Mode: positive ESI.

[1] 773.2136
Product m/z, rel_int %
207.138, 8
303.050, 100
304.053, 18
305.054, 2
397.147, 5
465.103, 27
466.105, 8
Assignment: [M+H]+ of C33H40O21; a weak lead is CC1OC(OCC2OC(Oc3cc(O)c4c(=O)c(OC5OC(CO)C(O)C(O)C5O)c(-c5ccc(O)c(O)c5)oc4c3)C(O)C(O)C2O)C(O)C(O)C1O or something close to it. Likely class: Flavonoids. Confidence 0.53. Retention time: 3.1 min.
Peak assignments: m/z 465.103 C21H21O12+ | m/z 397.147 C19H25O9+ | m/z 303.050 C15H11O7+ | m/z 207.138 C13H19O2+

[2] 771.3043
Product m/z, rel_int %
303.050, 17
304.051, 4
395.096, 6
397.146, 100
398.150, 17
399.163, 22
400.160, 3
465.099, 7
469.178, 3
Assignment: [2M+Na]+ of C17H26O9; a weak lead is Dihydrosyringin, COc1cc(CCCO)cc(OC)c1OC1OC(CO)C(O)C(O)C1O or something close to it. Likely class: Organooxygen compounds. This ion alone may not settle the call. Confidence 0.57. Retention time: 3.2 min.
Peak assignments: m/z 465.099 C19H22NaO12+ | m/z 397.146 C17H26NaO9+ | m/z 303.050 C15H11O7+

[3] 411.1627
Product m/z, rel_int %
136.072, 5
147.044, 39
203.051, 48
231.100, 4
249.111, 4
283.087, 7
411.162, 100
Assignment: C18H28NaO9+; most likely C18H28O9 as [M+Na]+. No structure assigned. Confidence 0.85. Retention time: 2.8 min.
Peak assignments: m/z 411.162 C18H28NaO9+ (precursor) | m/z 249.111 C14H17O4+ | m/z 231.100 C12H16NaO3+ | m/z 203.051 C6H12NaO6+ | m/z 147.044 C9H7O2+

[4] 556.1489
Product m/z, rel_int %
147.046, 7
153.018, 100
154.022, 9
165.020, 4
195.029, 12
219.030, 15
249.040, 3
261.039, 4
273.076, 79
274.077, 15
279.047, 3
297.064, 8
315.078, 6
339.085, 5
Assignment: Ion formula probably C24H30NO12S+. Confidence 0.69. Retention time: 2.9 min.
Ranked candidates for C24H29NO12S [M+H]+: NC(CSC(CC(=O)c1c(O)cc(OC2OC(CO)C(O)C(O)C2O)cc1O)c1ccc(O)cc1)C(=O)O (in silico), p=11% | something else, p=89%
Peak assignments: m/z 339.085 C19H15O6+ | m/z 297.064 C10H17O8S+ | m/z 273.076 C15H13O5+ | m/z 261.039 C13H9O6+ | m/z 195.029 C9H7O5+ | m/z 153.018 C7H5O4+

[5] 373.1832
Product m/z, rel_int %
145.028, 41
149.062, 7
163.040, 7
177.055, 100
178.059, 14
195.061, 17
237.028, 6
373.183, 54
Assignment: C16H30NaO8+; most likely C16H30O8 as [M+Na]+. No structure assigned. A better scan would help confirm this. Confidence 0.81. Retention time: 2.9 min.
Peak assignments: m/z 373.183 C16H30NaO8+ (precursor) | m/z 195.061 C8H12NaO4+ | m/z 177.055 C10H9O3+ | m/z 145.028 C9H5O2+

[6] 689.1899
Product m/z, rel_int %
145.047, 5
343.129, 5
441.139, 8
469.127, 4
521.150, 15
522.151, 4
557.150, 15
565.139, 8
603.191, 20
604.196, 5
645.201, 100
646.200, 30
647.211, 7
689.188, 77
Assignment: C27H38NaO19+; most likely C27H38O19 as [M+Na]+. No structure assigned. Confidence 0.80. Retention time: 3.2 min.
Peak assignments: m/z 689.188 C27H38NaO19+ (precursor) | m/z 645.201 C26H38NaO17+ | m/z 441.139 C20H25O11+ | m/z 145.047 C4H10NaO4+

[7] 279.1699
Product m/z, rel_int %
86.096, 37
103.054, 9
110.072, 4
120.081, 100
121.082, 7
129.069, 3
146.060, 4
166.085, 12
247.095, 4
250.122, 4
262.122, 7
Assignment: [M+H]+ of C15H22N2O3; a weak lead is H-Phe-Leu-OH, CC(C)CC(NC(=O)C(N)Cc1ccccc1)C(=O)O or something close to it. Likely class: Carboxylic acids and derivatives. Confidence 0.54. Retention time: 3.4 min.
Peak assignments: m/z 146.060 C9H8NO+ | m/z 120.081 C8H10N+ | m/z 103.054 C8H7+ | m/z 86.096 C5H12N+

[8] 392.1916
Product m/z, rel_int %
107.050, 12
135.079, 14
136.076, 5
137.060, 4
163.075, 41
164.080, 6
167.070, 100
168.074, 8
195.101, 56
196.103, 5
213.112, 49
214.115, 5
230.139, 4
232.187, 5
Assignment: [M+NH4]+ of C17H26O9; a weak lead is Dihydrosyringin, COc1cc(CCCO)cc(OC)c1OC1OC(CO)C(O)C(O)C1O or something close to it. Likely class: Organooxygen compounds. Confidence 0.60. Retention time: 3.2 min.
Ranked candidates for C17H26O9 [M+NH4]+: Dihydrosyringin, COc1cc(CCCO)cc(OC)c1OC1OC(CO)C(O)C(O)C1O, p=60% | something else, p=40%
Peak assignments: m/z 230.139 C11H20NO4+ | m/z 213.112 C11H17O4+ | m/z 195.101 C11H15O3+ | m/z 167.070 C9H11O3+ | m/z 163.075 C10H11O2+ | m/z 135.079 C9H11O+ | m/z 107.050 C7H7O+

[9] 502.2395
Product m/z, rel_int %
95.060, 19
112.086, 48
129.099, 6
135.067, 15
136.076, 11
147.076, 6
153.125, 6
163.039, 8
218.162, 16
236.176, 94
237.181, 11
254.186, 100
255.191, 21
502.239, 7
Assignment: Ion formula probably C22H36N3O10+. Confidence 0.50. Retention time: 3.1 min.
Peak assignments: m/z 502.239 C22H36N3O10+ (precursor) | m/z 254.186 C13H24N3O2+ | m/z 236.176 C13H22N3O+ | m/z 163.039 C9H7O3+ | m/z 147.076 C5H11N2O3+ | m/z 136.076 C8H10NO+ | m/z 112.086 C5H10N3+ | m/z 95.060 C5H7N2+

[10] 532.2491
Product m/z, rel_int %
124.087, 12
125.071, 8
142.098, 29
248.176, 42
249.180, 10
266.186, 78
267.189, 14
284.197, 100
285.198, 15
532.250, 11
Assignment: Ion formula probably C23H38N3O11+. Confidence 0.60. Retention time: 2.8 min.
Peak assignments: m/z 532.250 C23H38N3O11+ (precursor) | m/z 284.197 C14H26N3O3+ | m/z 266.186 C14H24N3O2+ | m/z 248.176 C14H22N3O+ | m/z 142.098 C6H12N3O+ | m/z 125.071 C6H9N2O+ | m/z 124.087 C6H10N3+

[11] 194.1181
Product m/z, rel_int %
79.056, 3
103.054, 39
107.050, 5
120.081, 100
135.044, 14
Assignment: Tentatively Ethyl L-phenylalanate, CCOC(=O)C(N)Cc1ccccc1 (C11H15NO2, [M+H]+). Likely class: Carboxylic acids and derivatives. Confidence 0.63. Retention time: 3.1 min.
Ranked candidates for C11H15NO2 [M+H]+: Ethyl L-phenylalanate, CCOC(=O)C(N)Cc1ccccc1, p=63% | something else, p=37%
Peak assignments: m/z 135.044 C8H7O2+ | m/z 120.081 C8H10N+ | m/z 107.050 C7H7O+ | m/z 103.054 C8H7+

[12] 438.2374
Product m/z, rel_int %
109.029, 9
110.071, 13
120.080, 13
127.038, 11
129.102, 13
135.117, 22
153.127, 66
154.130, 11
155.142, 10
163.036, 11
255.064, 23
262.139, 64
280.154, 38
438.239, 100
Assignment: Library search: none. No confident formula. Fragments with one fitting formula: 135.117 C10H15+, 120.080 C8H10N+, 110.071 C5H8N3+, 109.029 C6H5O2+. Retention time: 3.5 min.

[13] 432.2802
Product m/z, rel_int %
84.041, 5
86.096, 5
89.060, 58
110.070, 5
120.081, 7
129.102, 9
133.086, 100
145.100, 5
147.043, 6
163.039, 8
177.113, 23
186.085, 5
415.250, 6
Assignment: Likely Nonaethylene glycol, OCCOCCOCCOCCOCCOCCOCCOCCOCCO (C18H38O10, [M+NH4]+). Likely class: Organooxygen compounds. Confidence 0.84. Retention time: 3.4 min.
Ranked candidates for C18H38O10 [M+NH4]+: Nonaethylene glycol, OCCOCCOCCOCCOCCOCCOCCOCCOCCO, p=84% | something else, p=16%
Peak assignments: m/z 177.113 C8H17O4+ from *CCOCCOCCOCCO | m/z 163.039 C9H7O3+ | m/z 147.043 C9H7O2+ | m/z 133.086 C6H13O3+ from *CCOCCOCCO | m/z 89.060 C4H9O2+ from *CCOCCO

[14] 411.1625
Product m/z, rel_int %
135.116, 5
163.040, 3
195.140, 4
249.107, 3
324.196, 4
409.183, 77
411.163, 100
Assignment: Ion formula probably C18H28NaO9+. A better scan would help confirm this. Retention time: 3.1 min.

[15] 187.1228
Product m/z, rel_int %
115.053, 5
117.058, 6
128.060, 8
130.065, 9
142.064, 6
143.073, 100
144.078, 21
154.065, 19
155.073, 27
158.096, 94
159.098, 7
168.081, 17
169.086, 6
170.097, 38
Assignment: Tentatively Tetrahydroharman, CC1NCCc2c1[nH]c1ccccc21 (C12H14N2, [M+H]+). Confidence 0.63. Retention time: 2.9 min.
Ranked candidates for C12H14N2 [M+H]+: Tetrahydroharman, CC1NCCc2c1[nH]c1ccccc21, p=63% | 1-methyl-2,3,4,5-tetrahydro-1H-pyrido[4,3-b]indole, CC1NCCc2[nH]c3ccccc3c21, p=6% | something else, p=31%
Peak assignments: m/z 170.097 C12H12N+ | m/z 158.096 C11H12N+ | m/z 155.073 C11H9N+• | m/z 143.073 C10H9N+• | m/z 130.065 C9H8N+ | m/z 115.053 C9H7+

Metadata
Source given for the study: food metagenome
Instrument: maXis
Run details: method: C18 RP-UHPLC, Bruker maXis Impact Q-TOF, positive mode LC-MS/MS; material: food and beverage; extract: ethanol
Study: Global Foodomics dataset 3500
Repository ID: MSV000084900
